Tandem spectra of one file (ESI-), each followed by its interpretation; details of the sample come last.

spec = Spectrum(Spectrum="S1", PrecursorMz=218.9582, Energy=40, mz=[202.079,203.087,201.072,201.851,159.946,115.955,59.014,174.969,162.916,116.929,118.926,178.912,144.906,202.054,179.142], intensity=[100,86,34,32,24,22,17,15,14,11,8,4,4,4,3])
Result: No formula scored well. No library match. The spectrum may be mixed. Observed at 468 s.

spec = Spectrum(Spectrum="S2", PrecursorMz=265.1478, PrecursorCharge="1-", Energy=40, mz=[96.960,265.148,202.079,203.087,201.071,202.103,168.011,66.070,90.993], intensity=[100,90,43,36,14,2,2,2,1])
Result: Likely Dodecyl sulfate, CCCCCCCCCCCCOS(=O)(=O)O or a close isomer (C12H26O4S, [M-H]-). Class: Organic sulfuric acids and derivatives. Observed at 468 s.
Peaks:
  m/z 265.148 C12H25O4S- precursor
  m/z 96.960 HO4S-
Candidates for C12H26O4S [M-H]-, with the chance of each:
  Dodecyl sulfate, CCCCCCCCCCCCOS(=O)(=O)O 84%
  something else 16%

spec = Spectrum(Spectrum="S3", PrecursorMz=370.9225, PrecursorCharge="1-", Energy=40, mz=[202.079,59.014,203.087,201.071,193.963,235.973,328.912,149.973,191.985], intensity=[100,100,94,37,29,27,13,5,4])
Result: Precursor loses C2H2O to 328.912. Low-mass fragments fit 59.014 C2H3O2-. No formula scored well. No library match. Observed at 468 s.

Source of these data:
MS platform: Thermo Orbitrap Exploris 120
Sample metadata: run type: pooled QC; chromatography: HILIC; Premier ZHILIC column (2.1 × 100 mm, 1.7 μm); material: Colon
Title: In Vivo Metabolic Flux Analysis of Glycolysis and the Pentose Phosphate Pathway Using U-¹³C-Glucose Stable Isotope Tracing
